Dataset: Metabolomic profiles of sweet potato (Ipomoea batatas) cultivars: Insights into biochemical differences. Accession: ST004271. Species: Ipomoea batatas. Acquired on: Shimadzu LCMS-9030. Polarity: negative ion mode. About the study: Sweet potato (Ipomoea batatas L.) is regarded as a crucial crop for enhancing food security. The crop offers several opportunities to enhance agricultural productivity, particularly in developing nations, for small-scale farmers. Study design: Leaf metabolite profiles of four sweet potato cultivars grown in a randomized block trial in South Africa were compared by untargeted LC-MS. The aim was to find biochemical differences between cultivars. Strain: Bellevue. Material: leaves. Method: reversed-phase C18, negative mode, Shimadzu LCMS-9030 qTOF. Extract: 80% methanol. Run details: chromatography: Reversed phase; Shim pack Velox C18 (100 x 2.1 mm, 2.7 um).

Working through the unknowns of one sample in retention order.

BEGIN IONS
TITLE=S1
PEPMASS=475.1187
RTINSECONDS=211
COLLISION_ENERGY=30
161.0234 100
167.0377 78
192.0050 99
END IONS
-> Reads as multiply charged ion. Another ion of the same compound would help confirm this.

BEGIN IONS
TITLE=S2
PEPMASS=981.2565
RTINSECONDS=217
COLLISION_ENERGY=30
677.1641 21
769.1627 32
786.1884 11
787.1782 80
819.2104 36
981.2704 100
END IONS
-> Best ion formula, uncertain: C43H49O26-. Another ion of the same compound would help confirm this.
Fragment ions: 787.1782 C29H39O25- | 769.1627 C36H33O19- | 677.1641 C20H37O25-

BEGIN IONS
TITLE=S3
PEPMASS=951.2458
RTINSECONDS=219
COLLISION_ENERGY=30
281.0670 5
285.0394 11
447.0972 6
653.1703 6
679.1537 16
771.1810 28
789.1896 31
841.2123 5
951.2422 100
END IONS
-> Best ion formula, uncertain: C42H47O25-.
Fragment ions: 951.2422 C42H47O25- precursor | 789.1896 C36H37O20- | 771.1810 C29H39O24- | 653.1703 C29H33O17- | 285.0394 C15H9O6- | 281.0670 C13H13O7-

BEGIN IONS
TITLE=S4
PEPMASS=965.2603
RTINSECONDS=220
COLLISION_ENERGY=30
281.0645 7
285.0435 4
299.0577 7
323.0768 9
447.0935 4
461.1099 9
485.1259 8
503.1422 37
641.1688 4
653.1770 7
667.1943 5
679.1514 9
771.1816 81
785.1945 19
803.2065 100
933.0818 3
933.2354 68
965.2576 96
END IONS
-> Precursor loses C6H10O5 to 803.2065, C6H12O6 to 785.1945. No formula scored well. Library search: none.

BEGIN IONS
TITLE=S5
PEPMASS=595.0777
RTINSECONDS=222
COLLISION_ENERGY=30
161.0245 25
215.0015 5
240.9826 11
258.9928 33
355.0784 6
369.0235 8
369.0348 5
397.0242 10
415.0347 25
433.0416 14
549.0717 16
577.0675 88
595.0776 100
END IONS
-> The ion is C25H23O15S-.

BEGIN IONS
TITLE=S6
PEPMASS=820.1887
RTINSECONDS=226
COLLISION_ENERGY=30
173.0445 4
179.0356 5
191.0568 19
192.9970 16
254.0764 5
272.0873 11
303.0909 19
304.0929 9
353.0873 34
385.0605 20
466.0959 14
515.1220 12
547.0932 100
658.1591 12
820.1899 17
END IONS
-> Best ion formula, uncertain: C35H38N3O18S-.
Fragment ions: 820.1899 C35H38N3O18S- precursor | 658.1591 C31H32NO13S- | 547.0932 C21H23O17- | 515.1220 C22H27O12S- | 303.0909 C13H19O6S- | 272.0873 C16H16O2S-• | 254.0764 C14H12N3S- | 192.9970 C9H5O3S- | 191.0568 C7H11O6- | 179.0356 C9H7O4-

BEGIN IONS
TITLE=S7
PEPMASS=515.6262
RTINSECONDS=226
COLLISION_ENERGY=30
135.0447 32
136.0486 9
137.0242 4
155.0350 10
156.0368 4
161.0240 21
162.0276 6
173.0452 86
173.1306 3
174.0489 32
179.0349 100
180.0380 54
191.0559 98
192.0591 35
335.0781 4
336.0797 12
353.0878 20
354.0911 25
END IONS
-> Small ions: 173.0452 C7H9O5-, 155.0350 C7H7O4-. No formula scored well. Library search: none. The spectrum may be mixed.

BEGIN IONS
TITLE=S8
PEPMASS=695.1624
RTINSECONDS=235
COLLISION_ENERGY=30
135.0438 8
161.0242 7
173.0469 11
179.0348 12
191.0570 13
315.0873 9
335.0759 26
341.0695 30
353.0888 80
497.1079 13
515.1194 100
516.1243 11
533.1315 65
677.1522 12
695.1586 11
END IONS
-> The ion is C34H31O16-.
